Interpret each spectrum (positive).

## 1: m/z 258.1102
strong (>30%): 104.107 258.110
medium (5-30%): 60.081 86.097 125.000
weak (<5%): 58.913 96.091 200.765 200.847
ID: Tentative formulas, best first: C8H21NO6P+, score 0.58. If C8H21NO6P+: assigned ions: 125.000 C2H6O4P+, 104.107 C5H14NO+, 86.097 C5H12N+, 60.081 C3H10N+. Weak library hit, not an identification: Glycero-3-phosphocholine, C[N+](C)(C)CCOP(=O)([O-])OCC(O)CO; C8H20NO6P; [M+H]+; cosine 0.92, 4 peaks. Retention time: 1.3 min.

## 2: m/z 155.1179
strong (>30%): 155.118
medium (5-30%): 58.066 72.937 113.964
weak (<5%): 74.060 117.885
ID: Ion C8H15N2O+, likely [M+H]+ of C8H14N2O; structure open. Retention time: 1.3 min.

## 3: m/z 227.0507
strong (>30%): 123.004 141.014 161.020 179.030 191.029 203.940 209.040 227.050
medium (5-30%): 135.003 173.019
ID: Neutral losses: H2O to 209.040, 2 H2O to 191.029, 3 H2O to 173.019. Formula: undetermined. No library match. Retention time: 1.4 min.

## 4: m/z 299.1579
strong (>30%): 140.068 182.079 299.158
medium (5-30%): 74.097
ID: Ion formula probably C12H24N2NaO5+. Another ion of the same compound would help confirm this. Confidence 0.85. Retention time: 1.4 min.
Assigned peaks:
  74.097 C4H12N+
  140.068 C5H11NNaO2+
  182.079 C7H13NNaO3+
  299.158 C12H24N2NaO5+ precursor

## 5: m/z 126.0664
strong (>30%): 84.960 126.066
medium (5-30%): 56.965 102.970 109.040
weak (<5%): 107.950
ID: Ion formula probably C5H8N3O+. The call may need more than this one scan. Much of the strong signal is not assigned to this ion. Retention time: 1.5 min.

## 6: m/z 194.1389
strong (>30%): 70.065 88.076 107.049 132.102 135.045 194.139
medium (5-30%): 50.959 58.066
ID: The ion is C8H20NO4+. Confidence 0.98. Retention time: 1.5 min.
Assigned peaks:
  58.066 C3H8N+
  70.065 C4H8N+
  88.076 C4H10NO+
  132.102 C6H14NO2+ loss of C2H6O2
  194.139 C8H20NO4+ precursor

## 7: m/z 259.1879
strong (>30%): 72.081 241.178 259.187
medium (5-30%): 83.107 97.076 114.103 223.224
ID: Neutral losses: H2O to 241.178. Low-mass fragments fit 114.103 C5H12N3+, 97.076 C5H9N2+, 72.081 C4H10N+. Tentative formulas, best first: C10H23N6O2+, score 0.42. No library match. Retention time: 1.5 min.

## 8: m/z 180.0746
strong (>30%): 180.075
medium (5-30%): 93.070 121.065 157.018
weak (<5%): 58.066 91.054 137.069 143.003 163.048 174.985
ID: The ion is C6H11N3NaO2+. Another ion of the same compound would help confirm this. Retention time: 1.6 min.

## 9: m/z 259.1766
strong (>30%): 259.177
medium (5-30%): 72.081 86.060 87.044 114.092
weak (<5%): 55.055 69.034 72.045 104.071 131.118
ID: Tentative formulas, best first: C11H23N4O3+, score 0.82. If right, neutral C11H22N4O3, [M+H]+. If C11H23N4O3+: fragment formulas: 131.118 C6H15N2O+, 114.092 C6H12NO+, 104.071 C4H10NO2+, 87.044 C4H7O2+, 86.060 C4H8NO+, 72.081 C4H10N+, 72.045 C3H6NO+, 69.034 C4H5O+, 55.055 C4H7+. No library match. Retention time: 4.7 min.

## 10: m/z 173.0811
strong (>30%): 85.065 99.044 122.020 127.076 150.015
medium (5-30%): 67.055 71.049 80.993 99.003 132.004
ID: Ion C8H13O4+, likely [M+H]+ of C8H12O4; structure open. Much of the strong signal is not assigned to this ion. Retention time: 6.9 min.

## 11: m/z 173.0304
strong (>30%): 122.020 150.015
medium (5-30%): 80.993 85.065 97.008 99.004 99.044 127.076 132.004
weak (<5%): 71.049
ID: Low-mass fragments fit 99.044 C5H7O2+. Formula: undetermined. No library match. Retention time: 6.9 min.

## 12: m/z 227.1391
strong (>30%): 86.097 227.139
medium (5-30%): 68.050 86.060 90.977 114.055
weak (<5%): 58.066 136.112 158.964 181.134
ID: Tentatively cyclo(L-Leu-L-4-Hyp), CC(C)CC1NC(=O)C2CC(O)CN2C1=O or a related isomer (C11H18N2O3, [M+H]+). Class: Carboxylic acids and derivatives. Confidence 0.68. Retention time: 7.3 min.
Assigned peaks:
  58.066 C3H8N+
  68.050 C4H6N+
  86.060 C4H8NO+
  86.097 C5H12N+
  114.055 C5H8NO2+
  136.112 C9H14N+ loss of C2H5NO3
  181.134 C10H17N2O+ loss of CH2O2
  227.139 C11H19N2O3+ precursor
Candidates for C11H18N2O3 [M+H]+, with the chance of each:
  cyclo(L-Leu-L-4-Hyp), CC(C)CC1NC(=O)C2CC(O)CN2C1=O, p=0.41
  CC(C)CC1NC(=O)C2C(O)CCN2C1=O, p=0.26
  CCC(C)C1NC(=O)C2C(O)CCN2C1=O, p=0.05
  CCC(C)C1NC(=O)C2CCC(O)N2C1=O, p=0.04
  CC(C)CC1N=C(O)C2CCC(O)N2C1=O, p=0.03
  not listed, p=0.21

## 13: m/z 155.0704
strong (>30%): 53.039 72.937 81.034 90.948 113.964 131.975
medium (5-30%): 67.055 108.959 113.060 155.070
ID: The ion is C8H11O3+. Much of the strong signal is not assigned to this ion. Retention time: 12.3 min.

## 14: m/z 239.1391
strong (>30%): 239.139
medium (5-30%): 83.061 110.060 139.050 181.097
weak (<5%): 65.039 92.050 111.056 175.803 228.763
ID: Ion C12H19N2O3+, likely [M+H]+ of C12H18N2O3; structure open. Confidence 0.80. Retention time: 13.4 min.
Assigned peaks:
  65.039 C5H5+
  83.061 C4H7N2+
  92.050 C6H6N+
  110.060 C6H8NO+
  111.056 C5H7N2O+
  139.050 C6H7N2O2+
  181.097 C9H13N2O2+ loss of C3H6O
  239.139 C12H19N2O3+ precursor
Candidates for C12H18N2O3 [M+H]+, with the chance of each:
  Ochramide D, CC(C)Cc1ncc(C2OOC2(C)C)[nH]c1=O, p=0.16
  COc1cnn(C)c1C(=O)CC1(OC)CCC1, p=0.04
  not listed, p=0.80

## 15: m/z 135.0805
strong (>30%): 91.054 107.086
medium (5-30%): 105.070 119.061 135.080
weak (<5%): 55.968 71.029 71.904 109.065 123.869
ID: Ion C9H11O+, likely [M+H]+ of C9H10O; structure open. Class: Benzene and substituted derivatives. Confidence 0.86. Retention time: 13.8 min.
Assigned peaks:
  91.054 C7H7+ loss of C2H4O
  105.070 C8H9+ loss of CH2O
  107.086 C8H11+ loss of CO
  135.080 C9H11O+ precursor
Candidates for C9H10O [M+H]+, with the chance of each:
  3,4-Dimethylbenzaldehyde, Cc1ccc(C=O)cc1C, p=0.15
  2,4-Dimethylbenzaldehyde, Cc1ccc(C=O)c(C)c1, p=0.07
  3,5-Dimethylbenzaldehyde, Cc1cc(C)cc(C=O)c1, p=0.04
  not listed, p=0.74

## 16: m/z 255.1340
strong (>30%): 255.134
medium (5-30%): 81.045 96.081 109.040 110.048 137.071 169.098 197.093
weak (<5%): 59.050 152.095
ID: Ion C12H19N2O4+, likely [M+H]+ of C12H18N2O4; structure open. Confidence 0.74. Retention time: 14.3 min.
Assigned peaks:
  59.050 C3H7O+
  81.045 C4H5N2+
  96.081 C6H10N+
  109.040 C5H5N2O+
  110.048 C5H6N2O+•
  137.071 C7H9N2O+
  152.095 C8H12N2O+•
  169.098 C8H13N2O2+ loss of C4H6O2
  197.093 C9H13N2O3+ loss of C3H6O
  255.134 C12H19N2O4+ precursor

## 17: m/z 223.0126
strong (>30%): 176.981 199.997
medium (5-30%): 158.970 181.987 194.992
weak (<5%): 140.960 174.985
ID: Likely metal adduct ion. Confidence 0.66. Retention time: 14.5 min.

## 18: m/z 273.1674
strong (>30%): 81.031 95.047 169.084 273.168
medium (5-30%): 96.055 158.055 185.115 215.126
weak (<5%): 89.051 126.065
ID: Tentative formulas, best first: C12H26NaO5+, score 0.25. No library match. Retention time: 15.1 min.

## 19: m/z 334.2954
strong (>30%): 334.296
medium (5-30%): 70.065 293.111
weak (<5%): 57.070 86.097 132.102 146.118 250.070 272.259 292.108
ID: Ion formula probably C18H40NO4+. Retention time: 16.0 min.

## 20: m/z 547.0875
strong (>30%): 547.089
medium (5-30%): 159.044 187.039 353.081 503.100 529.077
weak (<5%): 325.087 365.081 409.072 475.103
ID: Neutral losses: H2O to 529.077. Formula: undetermined. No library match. Retention time: 16.2 min.

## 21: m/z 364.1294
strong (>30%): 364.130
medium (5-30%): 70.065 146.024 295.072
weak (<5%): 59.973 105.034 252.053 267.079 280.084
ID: Ion C20H18N3O4+, likely [M+H]+ of C20H17N3O4; structure open. Confidence 0.74. Retention time: 16.4 min.
Assigned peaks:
  70.065 C4H8N+
  105.034 C7H5O+
  295.072 C16H11N2O4+ loss of C4H7N
  364.130 C20H18N3O4+ precursor
Candidates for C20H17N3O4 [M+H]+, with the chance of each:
  Circumdatin E, COc1cc(O)c2nc3n(c(=O)c2c1)-c1ccccc1C(=O)N1CCCC31, p=0.46
  Circumdatin B, COC1=Cc2c(nc3n(c2=O)-c2ccccc2C(=O)N2CCCC32)OC=C1, p=0.08
  not listed, p=0.46

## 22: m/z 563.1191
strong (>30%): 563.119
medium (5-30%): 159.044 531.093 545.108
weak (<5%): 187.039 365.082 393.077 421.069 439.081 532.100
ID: Ion formula probably C29H23O12+. Confidence 0.61. Retention time: 16.8 min.
Assigned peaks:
  159.044 C10H7O2+
  187.039 C11H7O3+
  365.082 C24H13O4+
  393.077 C25H13O5+
  439.081 C26H15O7+
  531.093 C28H19O11+ loss of CH4O
  545.108 C29H21O11+ loss of H2O
  563.119 C29H23O12+ precursor
Candidates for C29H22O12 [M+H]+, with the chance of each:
  COCc1c(-c2cc3c(=O)c4c(oc3c(C(C)=O)c2C)C=C(O)C(O)=CC4)oc2cc(O)c(O)c(C(=O)O)c2c1=O, p=0.16
  not listed, p=0.84

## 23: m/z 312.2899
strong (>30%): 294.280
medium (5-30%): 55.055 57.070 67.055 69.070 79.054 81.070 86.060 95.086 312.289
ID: Tentatively the lipid SPB 19:2;O2 (C19H37NO2, [M+H]+). Confidence 0.86. Retention time: 16.8 min.
Assigned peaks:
  55.055 C4H7+
  57.070 C4H9+
  67.055 C5H7+
  69.070 C5H9+
  79.054 C6H7+
  81.070 C6H9+
  86.060 C4H8NO+
  95.086 C7H11+
  294.280 C19H36NO+ loss of H2O
  312.289 C19H38NO2+ precursor

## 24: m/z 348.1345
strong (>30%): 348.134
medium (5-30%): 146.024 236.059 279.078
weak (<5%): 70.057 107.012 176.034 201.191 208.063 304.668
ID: [M+H]+ of C20H17N3O3; best candidate, uncertain: Circumdatin H, COc1ccc2nc3n(c(=O)c2c1)-c1ccccc1C(=O)N1CCCC31. Confidence 0.53. Retention time: 16.9 min.
Assigned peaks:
  107.012 C4HN3O+•
  176.034 C9H6NO3+
  208.063 C13H8N2O+•
  236.059 C14H8N2O2+•
  279.078 C16H11N2O3+ loss of C4H7N
  348.134 C20H18N3O3+ precursor
Candidates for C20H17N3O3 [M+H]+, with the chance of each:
  Circumdatin H, COc1ccc2nc3n(c(=O)c2c1)-c1ccccc1C(=O)N1CCCC31, p=0.53
  not listed, p=0.47

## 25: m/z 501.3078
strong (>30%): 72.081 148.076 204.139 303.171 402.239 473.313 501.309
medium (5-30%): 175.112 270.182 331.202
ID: Neutral losses: CO to 473.313. Low-mass fragments fit 72.081 C4H10N+. Tentative formulas, best first: C27H41N4O5+, score 0.36. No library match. Retention time: 17.2 min.

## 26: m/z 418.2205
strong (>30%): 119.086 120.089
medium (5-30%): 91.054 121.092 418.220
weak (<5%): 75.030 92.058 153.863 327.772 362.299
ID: Low-mass fragments fit 119.086 C9H11+, 91.054 C7H7+. Formula: undetermined. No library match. Retention time: 17.5 min.

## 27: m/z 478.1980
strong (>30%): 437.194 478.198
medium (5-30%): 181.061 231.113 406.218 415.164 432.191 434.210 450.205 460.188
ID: Ion formula probably C26H28N3O6+. Retention time: 17.5 min.

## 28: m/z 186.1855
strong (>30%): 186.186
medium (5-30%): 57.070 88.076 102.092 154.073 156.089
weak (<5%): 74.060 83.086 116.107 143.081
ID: The ion is C11H24NO+. Confidence 1.00. Retention time: 17.6 min.
Assigned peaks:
  57.070 C4H9+
  74.060 C3H8NO+
  83.086 C6H11+
  88.076 C4H10NO+ loss of C7H14
  102.092 C5H12NO+ loss of C6H12
  116.107 C6H14NO+ loss of C5H10
  186.186 C11H24NO+ precursor

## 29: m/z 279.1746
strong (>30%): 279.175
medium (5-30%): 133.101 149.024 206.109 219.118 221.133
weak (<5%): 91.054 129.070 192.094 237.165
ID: Neutral losses: C2H2O to 237.165. Low-mass fragments fit 133.101 C10H13+, 129.070 C10H9+, 91.054 C7H7+. Formula: undetermined. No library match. Retention time: 17.7 min.

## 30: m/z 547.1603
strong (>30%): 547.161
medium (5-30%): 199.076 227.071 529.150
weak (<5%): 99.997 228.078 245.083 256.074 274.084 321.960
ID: Neutral losses: H2O to 529.150. Formula: undetermined. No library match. Retention time: 18.1 min.

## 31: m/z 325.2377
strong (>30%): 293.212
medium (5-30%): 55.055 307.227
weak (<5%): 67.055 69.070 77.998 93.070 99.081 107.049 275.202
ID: Tentatively the lipid FA 18:3;O2 methyl ester (C19H32O4, [M+H]+). Confidence 0.64. Retention time: 18.8 min.
Assigned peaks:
  55.055 C4H7+
  293.212 C18H29O3+ loss of CH4O
  307.227 C19H31O3+ loss of H2O

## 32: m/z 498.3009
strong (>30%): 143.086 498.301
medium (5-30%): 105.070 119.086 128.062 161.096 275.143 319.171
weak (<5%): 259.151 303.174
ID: Low-mass fragments fit 143.086 C11H11+, 119.086 C9H11+, 105.070 C8H9+. Formula: undetermined. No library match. Retention time: 18.8 min.

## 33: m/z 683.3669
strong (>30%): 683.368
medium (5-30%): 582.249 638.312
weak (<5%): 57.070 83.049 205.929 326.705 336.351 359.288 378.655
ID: Low-mass fragments fit 83.049 C5H7O+, 57.070 C4H9+. Formula: undetermined. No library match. Retention time: 19.5 min.

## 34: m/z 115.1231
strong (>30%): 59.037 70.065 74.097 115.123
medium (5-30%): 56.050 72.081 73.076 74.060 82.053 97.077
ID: The ion is C6H15N2+. Class: Organonitrogen compounds. Confidence 1.00. Retention time: 20.0 min.
Assigned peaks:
  56.050 C3H6N+ loss of C3H9N
  70.065 C4H8N+ loss of C2H7N
  72.081 C4H10N+ loss of C2H5N
  73.076 C3H9N2+ loss of C3H6
  74.097 C4H12N+ loss of C2H3N
  115.123 C6H15N2+ precursor

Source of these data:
Sample origin: Camellia sinensis
Acquired on: Thermo Q-Exactive Focus
Preparation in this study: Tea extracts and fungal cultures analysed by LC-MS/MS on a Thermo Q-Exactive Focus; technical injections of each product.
Run details: material: dark tea leaves
Title: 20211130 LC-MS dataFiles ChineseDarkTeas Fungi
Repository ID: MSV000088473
